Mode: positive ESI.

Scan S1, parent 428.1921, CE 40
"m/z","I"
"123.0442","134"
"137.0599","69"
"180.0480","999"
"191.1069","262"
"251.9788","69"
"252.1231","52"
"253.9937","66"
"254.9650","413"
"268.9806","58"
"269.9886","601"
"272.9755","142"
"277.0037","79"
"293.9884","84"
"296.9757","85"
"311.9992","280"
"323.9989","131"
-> Small ions: 137.0599 C8H9O2+, 123.0442 C7H7O2+. No confident formula. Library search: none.

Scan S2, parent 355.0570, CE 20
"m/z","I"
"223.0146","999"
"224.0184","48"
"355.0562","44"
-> Ion C12H16N2NaO7S+, likely [M+Na]+ of C12H16N2O7S; structure open. Estimated probability 0.76.
Peak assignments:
- 223.0146: C7H8N2NaO3S+ loss of C5H8O4
- 355.0562: C12H16N2NaO7S+ (precursor)
Candidates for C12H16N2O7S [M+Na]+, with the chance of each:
- COC(=O)Cc1cn(C2OC(CO)C(O)C2O)c(=S)[nH]c1=O: 0.43
- something else: 0.57

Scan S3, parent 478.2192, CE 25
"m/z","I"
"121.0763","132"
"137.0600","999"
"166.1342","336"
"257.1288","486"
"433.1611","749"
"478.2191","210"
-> Best ion formula, uncertain: C23H32N3O8+. A better scan would help confirm this. Estimated probability 0.72.
Peak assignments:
- 121.0763: C7H9N2+
- 137.0600: C8H9O2+
- 166.1342: C9H16N3+
- 257.1288: C15H17N2O2+
- 433.1611: C21H25N2O8+ loss of C2H7N
- 478.2191: C23H32N3O8+ (precursor)

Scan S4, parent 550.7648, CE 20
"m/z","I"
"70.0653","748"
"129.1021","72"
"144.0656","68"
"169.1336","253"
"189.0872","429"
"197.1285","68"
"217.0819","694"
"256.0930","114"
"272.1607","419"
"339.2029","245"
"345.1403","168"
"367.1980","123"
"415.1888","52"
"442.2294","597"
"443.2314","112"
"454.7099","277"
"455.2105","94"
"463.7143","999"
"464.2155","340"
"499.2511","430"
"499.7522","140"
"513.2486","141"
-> Small ions: 169.1336 C9H17N2O+, 144.0656 C6H10NO3+, 129.1021 C6H13N2O+, 70.0653 C4H8N+. Possible markers: 70.0653 (proline immonium). No confident formula. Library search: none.

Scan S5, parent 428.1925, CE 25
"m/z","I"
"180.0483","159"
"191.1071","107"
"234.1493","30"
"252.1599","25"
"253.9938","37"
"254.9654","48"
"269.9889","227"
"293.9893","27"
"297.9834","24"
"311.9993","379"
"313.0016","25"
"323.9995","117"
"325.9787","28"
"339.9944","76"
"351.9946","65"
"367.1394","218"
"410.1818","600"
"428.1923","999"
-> Best ion formula, uncertain: C20H30NO9+.

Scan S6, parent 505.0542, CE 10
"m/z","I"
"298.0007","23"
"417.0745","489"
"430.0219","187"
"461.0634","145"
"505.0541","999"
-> Losses from the precursor: CO2 to 461.0634, C2H5NO2 to 430.0219. No confident formula. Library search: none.

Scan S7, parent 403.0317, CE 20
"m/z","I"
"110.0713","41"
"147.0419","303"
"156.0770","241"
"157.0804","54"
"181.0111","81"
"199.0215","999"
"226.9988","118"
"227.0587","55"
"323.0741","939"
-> Losses from the precursor: SO3 to 323.0741, C6H8O6 to 226.9988. Small ions: 156.0770 C6H10N3O2+. Tentative formulas, best first: C13H16NaO11S+ (score 0.14, explains 68%). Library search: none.

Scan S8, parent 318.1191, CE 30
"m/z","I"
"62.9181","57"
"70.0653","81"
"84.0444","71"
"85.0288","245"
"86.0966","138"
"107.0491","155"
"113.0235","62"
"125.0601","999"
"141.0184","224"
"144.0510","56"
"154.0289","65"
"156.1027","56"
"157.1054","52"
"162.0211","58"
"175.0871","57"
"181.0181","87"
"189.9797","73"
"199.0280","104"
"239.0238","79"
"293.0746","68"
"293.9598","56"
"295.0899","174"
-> Ion C13H20NO8+, likely [M+NH4]+ of C13H16O8; structure open. Estimated probability 0.81.
Peak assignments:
- 85.0288: C4H5O2+
- 107.0491: C7H7O+
- 113.0235: C5H5O3+
- 125.0601: C7H9O2+ loss of C6H11NO6
- 141.0184: C6H5O4+ loss of C7H15NO4
- 156.1027: C8H14NO2+ loss of C5H6O6
Candidates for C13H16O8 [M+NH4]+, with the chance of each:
- Cc1ccc(O)c(OC2OC(C(=O)O)C(O)C(O)C2O)c1: 0.29
- 4-Methylcatechol 1-glucuronide, Cc1ccc(OC2OC(C(=O)O)C(O)C(O)C2O)c(O)c1: 0.12
- COc1ccc(OC2OC(C(=O)O)C(O)C(O)C2O)cc1: 0.05
- COc1ccccc1OC1OC(C(=O)O)C(O)C(O)C1O: 0.03
- something else: 0.51

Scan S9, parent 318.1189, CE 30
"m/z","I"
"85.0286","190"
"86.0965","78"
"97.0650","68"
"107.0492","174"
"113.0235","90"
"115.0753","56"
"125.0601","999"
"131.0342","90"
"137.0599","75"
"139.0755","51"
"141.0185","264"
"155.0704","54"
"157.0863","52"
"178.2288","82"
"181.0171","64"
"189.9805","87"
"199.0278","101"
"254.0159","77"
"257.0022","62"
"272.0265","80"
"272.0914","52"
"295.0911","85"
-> Best ion formula, uncertain: C13H20NO8+. Estimated probability 0.81.
Peak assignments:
- 85.0286: C4H5O2+
- 86.0965: C5H12N+
- 97.0650: C6H9O+
- 107.0492: C7H7O+
- 113.0235: C5H5O3+
- 115.0753: C6H11O2+
- 125.0601: C7H9O2+ loss of C6H11NO6
- 131.0342: C5H7O4+ loss of C8H13NO4
- 137.0599: C8H9O2+ loss of C5H11NO6
- 139.0755: C8H11O2+ loss of C5H9NO6
- 141.0185: C6H5O4+ loss of C7H15NO4
- 155.0704: C8H11O3+ loss of C5H9NO5
- 157.0863: C8H13O3+ loss of C5H7NO5

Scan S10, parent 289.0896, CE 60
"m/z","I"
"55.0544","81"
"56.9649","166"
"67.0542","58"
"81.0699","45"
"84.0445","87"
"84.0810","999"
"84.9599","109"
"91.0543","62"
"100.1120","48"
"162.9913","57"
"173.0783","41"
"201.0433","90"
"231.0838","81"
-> Small ions: 91.0543 C7H7+, 84.0810 C5H10N+, 84.0445 C4H6NO+, 67.0542 C5H7+, 55.0544 C4H7+. Possible markers: 84.0810 (lysine or pipecolate immonium). No confident formula. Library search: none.

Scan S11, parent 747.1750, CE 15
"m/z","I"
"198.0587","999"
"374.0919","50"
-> Tentatively CSc1cc(NC(C)=O)ccc1OC1OC(C(=O)O)C(O)C(O)C1O or a related isomer (C15H19NO8S, [2M+H]+). Class: Organooxygen compounds. Another ion of the same compound would help confirm this. Estimated probability 0.57.
Peak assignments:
- 198.0587: C9H12NO2S+
- 374.0919: C15H20NO8S+

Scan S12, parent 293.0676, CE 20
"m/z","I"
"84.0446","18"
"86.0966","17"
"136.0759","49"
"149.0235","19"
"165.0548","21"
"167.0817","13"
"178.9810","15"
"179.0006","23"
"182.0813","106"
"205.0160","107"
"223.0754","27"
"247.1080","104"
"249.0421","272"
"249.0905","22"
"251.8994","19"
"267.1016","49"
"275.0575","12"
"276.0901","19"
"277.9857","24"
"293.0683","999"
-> Small ions: 136.0759 C8H10NO+, 86.0966 C5H12N+, 84.0446 C4H6NO+. Possible markers: 136.0759 (tyrosine immonium). No confident formula. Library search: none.

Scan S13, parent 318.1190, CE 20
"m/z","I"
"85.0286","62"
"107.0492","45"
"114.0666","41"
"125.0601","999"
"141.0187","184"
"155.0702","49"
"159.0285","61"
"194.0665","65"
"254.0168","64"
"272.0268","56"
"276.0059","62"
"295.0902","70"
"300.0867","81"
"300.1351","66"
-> Tentatively Cc1ccc(O)c(OC2OC(C(=O)O)C(O)C(O)C2O)c1 or a related isomer (C13H16O8, [M+NH4]+). Class: Organooxygen compounds. Estimated probability 0.50.
Peak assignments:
- 85.0286: C4H5O2+
- 107.0492: C7H7O+
- 125.0601: C7H9O2+ loss of C6H11NO6
- 141.0187: C6H5O4+ loss of C7H15NO4
- 155.0702: C8H11O3+ loss of C5H9NO5
- 159.0285: C6H7O5+ loss of C7H13NO3
- 194.0665: C6H12NO6+ loss of C7H8O2
Candidates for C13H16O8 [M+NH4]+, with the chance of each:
- Cc1ccc(O)c(OC2OC(C(=O)O)C(O)C(O)C2O)c1: 0.11
- COc1ccc(OC2OC(C(=O)O)C(O)C(O)C2O)cc1: 0.07
- 4-Methylcatechol 1-glucuronide, Cc1ccc(OC2OC(C(=O)O)C(O)C(O)C2O)c(O)c1: 0.03
- something else: 0.79

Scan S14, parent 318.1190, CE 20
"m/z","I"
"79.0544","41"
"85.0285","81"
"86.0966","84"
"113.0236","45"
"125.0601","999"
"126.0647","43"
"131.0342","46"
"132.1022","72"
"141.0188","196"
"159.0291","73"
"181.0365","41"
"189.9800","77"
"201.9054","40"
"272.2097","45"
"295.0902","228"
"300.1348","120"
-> Ion C13H20NO8+, likely [M+NH4]+ of C13H16O8; structure open. Class: Organooxygen compounds. A better scan would help confirm this. Estimated probability 0.92.
Peak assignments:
- 79.0544: C6H7+
- 85.0285: C4H5O2+
- 113.0236: C5H5O3+
- 125.0601: C7H9O2+ loss of C6H11NO6
- 131.0342: C5H7O4+ loss of C8H13NO4
- 141.0188: C6H5O4+ loss of C7H15NO4
- 159.0291: C6H7O5+ loss of C7H13NO3
Candidates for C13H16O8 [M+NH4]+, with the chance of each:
- Cc1ccc(O)c(OC2OC(C(=O)O)C(O)C(O)C2O)c1: 0.11
- COc1ccc(OC2OC(C(=O)O)C(O)C(O)C2O)cc1: 0.06
- 4-Methylcatechol 1-glucuronide, Cc1ccc(OC2OC(C(=O)O)C(O)C(O)C2O)c(O)c1: 0.03
- something else: 0.80

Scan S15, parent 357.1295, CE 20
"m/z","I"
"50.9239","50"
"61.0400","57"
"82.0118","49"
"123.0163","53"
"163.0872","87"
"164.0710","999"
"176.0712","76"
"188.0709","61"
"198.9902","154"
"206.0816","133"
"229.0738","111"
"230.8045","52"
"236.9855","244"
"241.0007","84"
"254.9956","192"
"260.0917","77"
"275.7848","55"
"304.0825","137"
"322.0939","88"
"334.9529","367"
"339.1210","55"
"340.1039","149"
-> Best ion formula, uncertain: C15H21N2O8+. Another ion of the same compound would help confirm this. Estimated probability 0.88.
Peak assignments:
- 163.0872: C9H11N2O+ loss of C6H10O7
- 164.0710: C9H10NO2+ loss of C6H11NO6
- 176.0712: C10H10NO2+ loss of C5H11NO6
- 188.0709: C11H10NO2+ loss of C4H11NO6
- 206.0816: C11H12NO3+ loss of C4H9NO5
- 229.0738: C13H11NO3+•
- 260.0917: C14H14NO4+ loss of CH7NO4
- 304.0825: C15H14NO6+ loss of 2 H2O + NH3
- 340.1039: C15H18NO8+ loss of NH3

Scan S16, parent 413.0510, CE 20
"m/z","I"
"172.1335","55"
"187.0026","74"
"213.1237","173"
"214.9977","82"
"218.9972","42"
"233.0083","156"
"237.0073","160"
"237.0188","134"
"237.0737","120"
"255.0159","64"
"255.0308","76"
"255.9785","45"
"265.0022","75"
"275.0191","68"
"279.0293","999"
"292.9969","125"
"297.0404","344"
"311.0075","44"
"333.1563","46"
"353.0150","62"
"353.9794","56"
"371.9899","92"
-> Losses from the precursor: C6H8O6 to 237.0188. Small ions: 172.1335 C9H18NO2+. No confident formula. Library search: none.

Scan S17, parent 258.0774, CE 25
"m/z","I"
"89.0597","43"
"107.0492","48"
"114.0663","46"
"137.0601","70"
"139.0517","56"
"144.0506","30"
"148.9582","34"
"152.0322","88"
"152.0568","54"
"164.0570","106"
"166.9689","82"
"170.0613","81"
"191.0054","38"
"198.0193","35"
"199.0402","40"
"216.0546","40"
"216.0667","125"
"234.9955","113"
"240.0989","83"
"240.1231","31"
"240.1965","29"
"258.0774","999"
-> Losses from the precursor: C2H2O to 216.0667. Small ions: 164.0570 C6H6N5O+, 137.0601 C8H9O2+, 107.0492 C7H7O+, 89.0597 C4H9O2+. Possible markers: 89.0597 (polyethylene glycol unit). No confident formula. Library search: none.

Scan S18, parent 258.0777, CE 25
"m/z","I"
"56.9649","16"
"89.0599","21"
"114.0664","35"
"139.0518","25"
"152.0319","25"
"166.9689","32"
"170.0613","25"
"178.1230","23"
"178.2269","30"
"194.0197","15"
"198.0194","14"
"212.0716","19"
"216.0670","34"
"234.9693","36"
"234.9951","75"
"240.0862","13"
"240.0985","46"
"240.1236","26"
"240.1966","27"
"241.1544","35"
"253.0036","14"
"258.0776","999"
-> Losses from the precursor: C2H2O to 216.0670, CH2O2 to 212.0716. Small ions: 89.0599 C4H9O2+. Possible markers: 89.0599 (polyethylene glycol unit). No confident formula. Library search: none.

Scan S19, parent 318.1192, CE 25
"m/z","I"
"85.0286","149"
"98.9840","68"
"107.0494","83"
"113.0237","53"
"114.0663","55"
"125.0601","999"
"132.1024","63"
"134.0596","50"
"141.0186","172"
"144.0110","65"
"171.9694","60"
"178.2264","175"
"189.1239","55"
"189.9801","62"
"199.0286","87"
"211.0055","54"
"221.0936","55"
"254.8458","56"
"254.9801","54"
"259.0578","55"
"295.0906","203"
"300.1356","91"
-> Ion C13H20NO8+, likely [M+NH4]+ of C13H16O8; structure open. Class: Organooxygen compounds. A better scan would help confirm this. Estimated probability 0.92.
Peak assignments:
- 85.0286: C4H5O2+
- 107.0494: C7H7O+
- 113.0237: C5H5O3+
- 125.0601: C7H9O2+ loss of C6H11NO6
- 141.0186: C6H5O4+ loss of C7H15NO4
Candidates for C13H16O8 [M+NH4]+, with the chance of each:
- Cc1ccc(O)c(OC2OC(C(=O)O)C(O)C(O)C2O)c1: 0.11
- COc1ccc(OC2OC(C(=O)O)C(O)C(O)C2O)cc1: 0.06
- 4-Methylcatechol 1-glucuronide, Cc1ccc(OC2OC(C(=O)O)C(O)C(O)C2O)c(O)c1: 0.03
- something else: 0.80

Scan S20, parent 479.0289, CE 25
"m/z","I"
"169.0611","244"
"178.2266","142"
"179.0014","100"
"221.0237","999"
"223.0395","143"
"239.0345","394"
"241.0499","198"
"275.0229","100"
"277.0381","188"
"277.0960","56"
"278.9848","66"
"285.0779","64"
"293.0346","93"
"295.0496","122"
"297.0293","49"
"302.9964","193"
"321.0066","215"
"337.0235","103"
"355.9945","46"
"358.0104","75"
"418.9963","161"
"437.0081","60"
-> Losses from the precursor: C6H8O6 to 302.9964. Small ions: 169.0611 C7H9N2O3+. No confident formula. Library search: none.

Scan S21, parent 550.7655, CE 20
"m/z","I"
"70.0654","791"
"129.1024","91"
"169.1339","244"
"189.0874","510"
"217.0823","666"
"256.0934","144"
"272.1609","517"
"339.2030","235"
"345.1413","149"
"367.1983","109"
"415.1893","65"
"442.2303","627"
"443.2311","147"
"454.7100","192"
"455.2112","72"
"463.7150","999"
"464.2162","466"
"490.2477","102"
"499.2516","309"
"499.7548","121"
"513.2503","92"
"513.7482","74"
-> Small ions: 169.1339 C9H17N2O+, 129.1024 C6H13N2O+, 70.0654 C4H8N+. Possible markers: 70.0654 (proline immonium). No confident formula. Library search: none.

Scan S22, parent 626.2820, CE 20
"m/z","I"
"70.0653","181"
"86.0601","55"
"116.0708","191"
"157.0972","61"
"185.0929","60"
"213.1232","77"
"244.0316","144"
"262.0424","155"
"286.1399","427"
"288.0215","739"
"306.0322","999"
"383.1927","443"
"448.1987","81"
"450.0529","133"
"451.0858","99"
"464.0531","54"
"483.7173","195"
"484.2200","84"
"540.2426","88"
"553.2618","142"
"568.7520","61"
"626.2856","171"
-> Small ions: 157.0972 C7H13N2O2+, 116.0708 C5H10NO2+, 86.0601 C4H8NO+, 70.0653 C4H8N+. Possible markers: 70.0653 (proline immonium). No confident formula. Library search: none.

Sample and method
Study organism: Homo sapiens
Data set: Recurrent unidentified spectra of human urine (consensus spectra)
